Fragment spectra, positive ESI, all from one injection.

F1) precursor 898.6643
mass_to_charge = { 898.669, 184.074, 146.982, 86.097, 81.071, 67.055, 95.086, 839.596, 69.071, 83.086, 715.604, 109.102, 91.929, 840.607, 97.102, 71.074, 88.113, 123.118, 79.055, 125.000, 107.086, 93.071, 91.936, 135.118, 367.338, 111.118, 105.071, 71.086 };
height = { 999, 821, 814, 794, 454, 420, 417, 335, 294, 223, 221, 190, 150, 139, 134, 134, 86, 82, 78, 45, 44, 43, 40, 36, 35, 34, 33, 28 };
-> Neutral losses: C3H9N to 839.596. By mass alone: 123.118 C9H15+, 109.102 C8H13+, 107.086 C8H11+, 97.102 C7H13+, 95.086 C7H11+, 93.071 C7H9+, 88.113 C5H14N+, 86.097 C5H12N+, 83.086 C6H11+, 81.071 C6H9+, 79.055 C6H7+, 69.071 C5H9+, 67.055 C5H7+. No formula scored well. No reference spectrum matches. Retention 13.9 min.

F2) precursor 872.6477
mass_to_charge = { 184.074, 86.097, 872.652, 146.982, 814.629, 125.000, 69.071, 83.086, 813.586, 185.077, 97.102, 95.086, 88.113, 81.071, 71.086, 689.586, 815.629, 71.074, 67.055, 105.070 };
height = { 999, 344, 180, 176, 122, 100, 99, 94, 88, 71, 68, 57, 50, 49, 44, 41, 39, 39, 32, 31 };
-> Tentative composition C50H92NNaO7P+. Another ion of the same compound would help confirm this. Retention 13.9 min.
Annotated peaks: 69.071 = C5H9+; 71.086 = C5H11+; 81.071 = C6H9+; 83.086 = C6H11+; 86.097 = C5H12N+; 88.113 = C5H14N+; 95.086 = C7H11+; 97.102 = C7H13+; 146.982 = C2H5NaO4P+; 813.586 = C47H83NaO7P+ (loss of C3H9N); 872.652 = C50H92NNaO7P+ precursor

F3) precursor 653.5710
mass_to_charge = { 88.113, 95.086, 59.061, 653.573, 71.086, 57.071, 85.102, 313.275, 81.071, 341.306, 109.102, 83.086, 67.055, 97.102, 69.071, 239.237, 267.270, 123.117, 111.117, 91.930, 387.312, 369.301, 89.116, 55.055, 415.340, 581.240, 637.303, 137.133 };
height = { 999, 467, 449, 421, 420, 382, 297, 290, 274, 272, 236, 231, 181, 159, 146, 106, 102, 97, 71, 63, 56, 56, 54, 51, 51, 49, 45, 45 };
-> Tentative composition C40H77O6+. Retention 13.9 min.
Annotated peaks: 55.055 = C4H7+; 57.071 = C4H9+; 67.055 = C5H7+; 69.071 = C5H9+; 71.086 = C5H11+; 81.071 = C6H9+; 83.086 = C6H11+; 85.102 = C6H13+; 95.086 = C7H11+; 97.102 = C7H13+; 109.102 = C8H13+; 111.117 = C8H15+; 123.117 = C9H15+; 137.133 = C10H17+; 239.237 = C16H31O+; 267.270 = C18H35O+; 313.275 = C19H37O3+; 341.306 = C21H41O3+; 369.301 = C22H41O4+; 387.312 = C22H43O5+; 653.573 = C40H77O6+ precursor

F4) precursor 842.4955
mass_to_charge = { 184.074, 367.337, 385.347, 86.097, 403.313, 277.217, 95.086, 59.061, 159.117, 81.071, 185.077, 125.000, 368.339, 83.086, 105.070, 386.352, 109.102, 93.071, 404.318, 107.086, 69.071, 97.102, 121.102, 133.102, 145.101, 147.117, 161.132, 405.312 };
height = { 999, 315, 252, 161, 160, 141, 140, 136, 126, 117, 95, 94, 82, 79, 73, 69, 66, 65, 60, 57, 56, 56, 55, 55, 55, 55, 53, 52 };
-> By mass alone: 133.102 C10H13+, 121.102 C9H13+, 109.102 C8H13+, 107.086 C8H11+, 105.070 C8H9+, 97.102 C7H13+, 95.086 C7H11+, 93.071 C7H9+, 86.097 C5H12N+, 83.086 C6H11+, 81.071 C6H9+, 69.071 C5H9+, 59.061 C2H7N2+. No formula scored well. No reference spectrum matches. Retention 13.9 min.

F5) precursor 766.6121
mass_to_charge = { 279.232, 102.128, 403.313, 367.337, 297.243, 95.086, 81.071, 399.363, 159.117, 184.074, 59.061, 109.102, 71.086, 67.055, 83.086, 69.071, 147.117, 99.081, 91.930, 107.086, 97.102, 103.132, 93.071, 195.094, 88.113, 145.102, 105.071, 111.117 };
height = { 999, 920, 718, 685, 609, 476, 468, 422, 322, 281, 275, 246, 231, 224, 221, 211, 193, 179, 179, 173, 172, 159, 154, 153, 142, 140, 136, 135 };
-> By mass alone: 145.102 C11H13+, 111.117 C8H15+, 109.102 C8H13+, 107.086 C8H11+, 105.071 C8H9+, 102.128 C6H16N+, 97.102 C7H13+, 95.086 C7H11+, 93.071 C7H9+, 88.113 C5H14N+, 83.086 C6H11+, 81.071 C6H9+, 71.086 C5H11+, 69.071 C5H9+, 67.055 C5H7+, 59.061 C2H7N2+. No formula scored well. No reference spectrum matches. Retention 14.0 min.

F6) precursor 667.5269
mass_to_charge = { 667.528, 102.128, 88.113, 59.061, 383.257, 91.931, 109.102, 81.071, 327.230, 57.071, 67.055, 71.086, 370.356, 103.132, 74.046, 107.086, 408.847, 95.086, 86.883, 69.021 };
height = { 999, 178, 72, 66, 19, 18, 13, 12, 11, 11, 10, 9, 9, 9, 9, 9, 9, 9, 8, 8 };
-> Ion formula C41H72NaO5+; adduct and structure open. Another ion of the same compound would help confirm this. Retention 14.0 min.

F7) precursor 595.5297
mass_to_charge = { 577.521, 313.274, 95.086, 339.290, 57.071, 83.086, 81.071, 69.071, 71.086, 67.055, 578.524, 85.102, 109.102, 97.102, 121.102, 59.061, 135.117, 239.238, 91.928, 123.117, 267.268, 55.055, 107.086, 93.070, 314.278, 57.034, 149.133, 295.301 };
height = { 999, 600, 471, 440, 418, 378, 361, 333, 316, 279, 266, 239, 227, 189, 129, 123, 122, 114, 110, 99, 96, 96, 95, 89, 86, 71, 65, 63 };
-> C37H71O5+; most likely C37H70O5 as [M+H]+. No structure assigned. Likely class: Glycerolipids. Retention 14.0 min.
Annotated peaks: 55.055 = C4H7+; 57.034 = C3H5O+; 57.071 = C4H9+; 67.055 = C5H7+; 69.071 = C5H9+; 71.086 = C5H11+; 81.071 = C6H9+; 83.086 = C6H11+; 85.102 = C6H13+; 93.070 = C7H9+; 95.086 = C7H11+; 97.102 = C7H13+; 107.086 = C8H11+; 109.102 = C8H13+; 121.102 = C9H13+; 123.117 = C9H15+; 135.117 = C10H15+; 149.133 = C11H17+; 239.238 = C16H31O+; 267.268 = C18H35O+; 295.301 = C20H39O+; 313.274 = C19H37O3+; 339.290 = C21H39O3+; 577.521 = C37H69O4+ (loss of H2O)

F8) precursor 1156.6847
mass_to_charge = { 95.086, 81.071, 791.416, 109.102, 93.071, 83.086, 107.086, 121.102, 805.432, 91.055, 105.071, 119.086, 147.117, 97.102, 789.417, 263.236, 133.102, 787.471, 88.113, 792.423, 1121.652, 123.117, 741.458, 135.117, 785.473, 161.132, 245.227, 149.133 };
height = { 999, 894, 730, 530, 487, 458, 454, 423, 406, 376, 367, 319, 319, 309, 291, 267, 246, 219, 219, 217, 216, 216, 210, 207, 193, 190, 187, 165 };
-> Neutral losses: H2O + NH3 to 1121.652. By mass alone: 149.133 C11H17+, 123.117 C9H15+, 121.102 C9H13+, 119.086 C9H11+, 109.102 C8H13+, 107.086 C8H11+, 105.071 C8H9+, 97.102 C7H13+, 95.086 C7H11+, 93.071 C7H9+, 91.055 C7H7+, 88.113 C5H14N+, 83.086 C6H11+, 81.071 C6H9+. Commonly read as 91.055 (benzyl or tropylium), though other structures fit. No formula scored well. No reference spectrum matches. Retention 14.0 min.

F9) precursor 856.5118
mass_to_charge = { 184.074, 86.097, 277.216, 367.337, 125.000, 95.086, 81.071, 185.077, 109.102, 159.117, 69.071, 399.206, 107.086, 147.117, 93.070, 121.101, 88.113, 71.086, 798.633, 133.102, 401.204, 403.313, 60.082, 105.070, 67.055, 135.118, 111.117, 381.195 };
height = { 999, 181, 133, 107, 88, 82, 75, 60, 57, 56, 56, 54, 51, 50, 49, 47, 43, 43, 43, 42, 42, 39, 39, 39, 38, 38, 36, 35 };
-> By mass alone: 109.102 C8H13+, 107.086 C8H11+, 95.086 C7H11+, 86.097 C5H12N+, 81.071 C6H9+, 69.071 C5H9+. No formula scored well. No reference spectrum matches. Retention 14.0 min.

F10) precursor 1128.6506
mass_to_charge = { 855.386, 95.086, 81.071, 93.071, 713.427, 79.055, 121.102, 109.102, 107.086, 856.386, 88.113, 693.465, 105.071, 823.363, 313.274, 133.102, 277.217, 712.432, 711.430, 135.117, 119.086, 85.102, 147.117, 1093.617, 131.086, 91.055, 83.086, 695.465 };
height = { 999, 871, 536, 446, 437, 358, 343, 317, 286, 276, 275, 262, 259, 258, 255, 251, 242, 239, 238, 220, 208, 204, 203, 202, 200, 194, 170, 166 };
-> Neutral losses: H2O + NH3 to 1093.617. By mass alone: 133.102 C10H13+, 121.102 C9H13+, 119.086 C9H11+, 109.102 C8H13+, 107.086 C8H11+, 105.071 C8H9+, 95.086 C7H11+, 93.071 C7H9+, 91.055 C7H7+, 88.113 C5H14N+, 85.102 C6H13+, 83.086 C6H11+, 81.071 C6H9+, 79.055 C6H7+. Commonly read as 91.055 (benzyl or tropylium), though other structures fit. No formula scored well. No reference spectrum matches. Retention 14.0 min.

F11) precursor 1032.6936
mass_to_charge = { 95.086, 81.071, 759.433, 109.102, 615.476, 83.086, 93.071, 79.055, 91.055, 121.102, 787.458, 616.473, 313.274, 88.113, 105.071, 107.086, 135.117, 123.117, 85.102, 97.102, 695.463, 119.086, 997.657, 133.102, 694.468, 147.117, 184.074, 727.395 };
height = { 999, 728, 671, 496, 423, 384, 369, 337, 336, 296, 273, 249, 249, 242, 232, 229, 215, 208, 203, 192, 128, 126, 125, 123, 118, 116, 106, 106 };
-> Neutral losses: H2O + NH3 to 997.657. By mass alone: 147.117 C11H15+, 135.117 C10H15+, 133.102 C10H13+, 123.117 C9H15+, 121.102 C9H13+, 119.086 C9H11+, 109.102 C8H13+, 107.086 C8H11+, 105.071 C8H9+, 97.102 C7H13+, 95.086 C7H11+, 93.071 C7H9+, 91.055 C7H7+, 88.113 C5H14N+, 85.102 C6H13+, 83.086 C6H11+, 81.071 C6H9+, 79.055 C6H7+. Commonly read as 91.055 (benzyl or tropylium), though other structures fit. No formula scored well. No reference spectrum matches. Retention 14.0 min.

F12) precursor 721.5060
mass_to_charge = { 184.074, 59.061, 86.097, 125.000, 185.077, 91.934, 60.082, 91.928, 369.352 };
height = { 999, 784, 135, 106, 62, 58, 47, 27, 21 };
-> By mass alone: 86.097 C5H12N+, 59.061 C2H7N2+. No formula scored well. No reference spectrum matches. Retention 14.0 min.

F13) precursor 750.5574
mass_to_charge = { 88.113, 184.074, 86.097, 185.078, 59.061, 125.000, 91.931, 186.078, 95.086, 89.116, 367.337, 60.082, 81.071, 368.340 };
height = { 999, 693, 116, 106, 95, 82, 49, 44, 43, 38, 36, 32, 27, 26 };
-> By mass alone: 88.113 C5H14N+, 86.097 C5H12N+, 59.061 C2H7N2+. No formula scored well. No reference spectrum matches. Retention 14.0 min.

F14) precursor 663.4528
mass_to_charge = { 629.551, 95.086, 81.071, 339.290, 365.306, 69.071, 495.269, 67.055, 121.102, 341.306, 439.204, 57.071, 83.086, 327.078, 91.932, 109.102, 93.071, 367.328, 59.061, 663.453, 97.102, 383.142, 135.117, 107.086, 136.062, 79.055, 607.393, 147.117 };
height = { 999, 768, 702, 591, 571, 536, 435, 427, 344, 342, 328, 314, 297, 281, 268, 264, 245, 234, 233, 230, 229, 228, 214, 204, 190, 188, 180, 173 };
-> C42H64O4P+; most likely C42H63O4P as [M+H]+. No structure assigned. Likely class: Organic phosphoric acids and derivatives. A better scan would help confirm this. Retention 14.1 min.
Annotated peaks: 57.071 = C4H9+; 67.055 = C5H7+; 69.071 = C5H9+; 79.055 = C6H7+; 81.071 = C6H9+; 83.086 = C6H11+; 93.071 = C7H9+; 95.086 = C7H11+; 97.102 = C7H13+; 107.086 = C8H11+; 109.102 = C8H13+; 121.102 = C9H13+; 135.117 = C10H15+; 147.117 = C11H15+; 327.078 = C18H16O4P+; 383.142 = C22H24O4P+; 439.204 = C26H32O4P+; 495.269 = C30H40O4P+; 607.393 = C38H56O4P+ (loss of C4H8); 663.453 = C42H64O4P+ precursor
Candidates for C42H63O4P [M+H]+, with the chance of each: Tris(2,4-di-tert-butylphenyl)phosphate, CC(C)(C)c1ccc(OP(=O)(Oc2ccc(C(C)(C)C)cc2C(C)(C)C)Oc2ccc(C(C)(C)C)cc2C(C)(C)C)c(C(C)(C)C)c1 (0.30); CC(C)(C)c1cc(OP(=O)(Oc2ccc(C(C)(C)C)cc2C(C)(C)C)Oc2ccc(C(C)(C)C)cc2C(C)(C)C)cc(C(C)(C)C)c1 (0.06); tris(3,4-ditert-butylphenyl) phosphate, CC(C)(C)c1ccc(OP(=O)(Oc2ccc(C(C)(C)C)c(C(C)(C)C)c2)Oc2ccc(C(C)(C)C)c(C(C)(C)C)c2)cc1C(C)(C)C (0.06); tris(3,5-ditert-butylphenyl) phosphate, CC(C)(C)c1cc(OP(=O)(Oc2cc(C(C)(C)C)cc(C(C)(C)C)c2)Oc2cc(C(C)(C)C)cc(C(C)(C)C)c2)cc(C(C)(C)C)c1 (0.05); none of these (0.53)

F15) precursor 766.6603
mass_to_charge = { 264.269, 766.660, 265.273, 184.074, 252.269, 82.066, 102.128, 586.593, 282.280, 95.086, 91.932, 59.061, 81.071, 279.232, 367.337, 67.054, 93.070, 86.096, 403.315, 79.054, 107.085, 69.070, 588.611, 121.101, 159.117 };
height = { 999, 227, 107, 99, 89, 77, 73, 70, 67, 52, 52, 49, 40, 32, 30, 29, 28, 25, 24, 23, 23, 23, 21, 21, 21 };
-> Likely the lipid HexCer 40:1;O2 (C46H89NO8, [M+H-H2O]+). Retention 14.1 min.
Annotated peaks: 81.071 = C6H9+; 82.066 = C5H8N+; 95.086 = C7H11+; 102.128 = C6H16N+; 252.269 = C17H34N+; 264.269 = C18H34N+; 282.280 = C18H36NO+; 586.593 = C40H76NO+; 766.660 = C46H88NO7+ precursor

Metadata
Sample origin: Homo sapiens
Acquired on: Q-Exactive
Preparation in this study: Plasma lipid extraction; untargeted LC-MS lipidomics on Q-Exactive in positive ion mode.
Clinical group: normal control
Method: positive mode LC-MS, Q-Exactive
Material: plasma
Project: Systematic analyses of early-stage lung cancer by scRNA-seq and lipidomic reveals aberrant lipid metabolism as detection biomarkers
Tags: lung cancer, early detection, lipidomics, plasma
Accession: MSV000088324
